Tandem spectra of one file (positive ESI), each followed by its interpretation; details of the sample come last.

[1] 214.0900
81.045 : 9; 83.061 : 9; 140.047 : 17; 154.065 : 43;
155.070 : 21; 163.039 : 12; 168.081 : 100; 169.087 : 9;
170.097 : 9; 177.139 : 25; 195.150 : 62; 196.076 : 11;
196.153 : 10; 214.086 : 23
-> Not annotated. RT = 2.0 min

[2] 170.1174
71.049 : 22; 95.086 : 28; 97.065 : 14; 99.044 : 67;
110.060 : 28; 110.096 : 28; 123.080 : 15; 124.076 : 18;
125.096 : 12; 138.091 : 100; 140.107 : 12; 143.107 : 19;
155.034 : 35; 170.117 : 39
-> Ion formula C9H16NO2+; adduct and structure open. This scan alone may not settle the call. Estimated probability 0.97. RT = 2.2 min.
Fragment ions: 71.049 = C4H7O+; 95.086 = C7H11+; 97.065 = C6H9O+; 99.044 = C5H7O2+; 110.060 = C6H8NO+; 110.096 = C7H12N+; 123.080 = C8H11O+; 124.076 = C7H10NO+; 125.096 = C8H13O+; 138.091 = C8H12NO+; 140.107 = C8H14NO+; 143.107 = C8H15O2+; 170.117 = C9H16NO2+ (precursor)

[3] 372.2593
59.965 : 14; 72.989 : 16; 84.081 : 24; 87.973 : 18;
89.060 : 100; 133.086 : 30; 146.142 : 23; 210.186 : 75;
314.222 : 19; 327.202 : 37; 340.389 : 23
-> Ion formula C16H38NO8+; adduct and structure open. This scan alone may not settle the call. Estimated probability 0.91. RT = 2.3 min.
Fragment ions: 89.060 = C4H9O2+; 133.086 = C6H13O3+; 210.186 = C13H24NO+; 327.202 = C14H31O8+

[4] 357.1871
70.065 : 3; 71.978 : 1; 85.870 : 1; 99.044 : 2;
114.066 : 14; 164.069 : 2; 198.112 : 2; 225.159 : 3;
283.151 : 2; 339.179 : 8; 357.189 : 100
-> By mass alone: 114.066 C4H8N3O+, 99.044 C5H7O2+, 70.065 C4H8N+. Possible markers: 70.065 (proline immonium). RT = 2.4 min

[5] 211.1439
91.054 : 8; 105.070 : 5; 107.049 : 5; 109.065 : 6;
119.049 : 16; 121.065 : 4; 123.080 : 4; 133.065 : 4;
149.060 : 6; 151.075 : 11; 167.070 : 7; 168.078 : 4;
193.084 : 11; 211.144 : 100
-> Tentatively Cyclo(proline-leucine), CC(C)CC1NC(=O)C2CCCN2C1=O or a related isomer (C11H18N2O2, [M+H]+). Estimated probability 0.58. RT = 2.5 min.
Candidates for C11H18N2O2 [M+H]+, with the chance of each: Cyclo(proline-leucine), CC(C)CC1NC(=O)C2CCCN2C1=O, p=24%; something else, p=76%
Fragment ions: 91.054 = C7H7+; 105.070 = C8H9+; 107.049 = C7H7O+; 109.065 = C7H9O+; 119.049 = C8H7O+; 121.065 = C8H9O+; 123.080 = C8H11O+; 133.065 = C9H9O+; 151.075 = C9H11O2+; 211.144 = C11H19N2O2+ (precursor)

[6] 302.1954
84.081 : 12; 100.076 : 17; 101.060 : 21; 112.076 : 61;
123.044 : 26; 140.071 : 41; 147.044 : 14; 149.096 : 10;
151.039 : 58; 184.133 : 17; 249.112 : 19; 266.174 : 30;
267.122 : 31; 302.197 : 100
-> Ion C15H28NO5+, likely [M+H]+ of C15H27NO5; structure open. This scan alone may not settle the call. Estimated probability 0.84. RT = 2.6 min.
Fragment ions: 84.081 = C5H10N+; 100.076 = C5H10NO+; 101.060 = C5H9O2+; 112.076 = C6H10NO+; 123.044 = C7H7O2+; 140.071 = C7H10NO2+; 147.044 = C9H7O2+; 149.096 = C10H13O+; 151.039 = C8H7O3+; 184.133 = C10H18NO2+; 266.174 = C15H24NO3+; 302.197 = C15H28NO5+ (precursor)

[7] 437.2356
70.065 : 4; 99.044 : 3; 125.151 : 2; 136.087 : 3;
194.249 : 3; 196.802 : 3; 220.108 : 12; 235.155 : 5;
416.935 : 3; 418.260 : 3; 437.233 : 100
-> By mass alone: 136.087 C7H10N3+, 99.044 C5H7O2+, 70.065 C4H8N+. Possible markers: 70.065 (proline immonium). RT = 2.6 min

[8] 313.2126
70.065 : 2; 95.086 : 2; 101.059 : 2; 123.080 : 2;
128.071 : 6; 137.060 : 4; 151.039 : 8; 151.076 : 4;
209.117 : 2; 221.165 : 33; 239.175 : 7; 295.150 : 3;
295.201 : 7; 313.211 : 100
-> Candidate ion formulas, none certain: C16H29N2O4+, score 0.70. If right, neutral C16H28N2O4, [M+H]+. If C16H29N2O4+: peaks explained: 295.201 C16H27N2O3+, 239.175 C13H23N2O2+, 221.165 C13H21N2O+, 209.117 C12H17O3+, 151.076 C9H11O2+, 151.039 C8H7O3+, 137.060 C8H9O2+, 128.071 C6H10NO2+, 123.080 C8H11O+, 101.059 C5H9O2+, 95.086 C7H11+, 70.065 C4H8N+. Precursor loses H2O to 295.201. RT = 2.7 min

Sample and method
Sample origin: Homo sapiens
Instrument: Q Exactive
Sample metadata: method: C18 reverse phase, positive mode, Q Exactive; extract: ethanol-water (9:1); material: stool; time: visit 2; treatment: baseline (normal sleep)
Study: ONR Primary - Stool
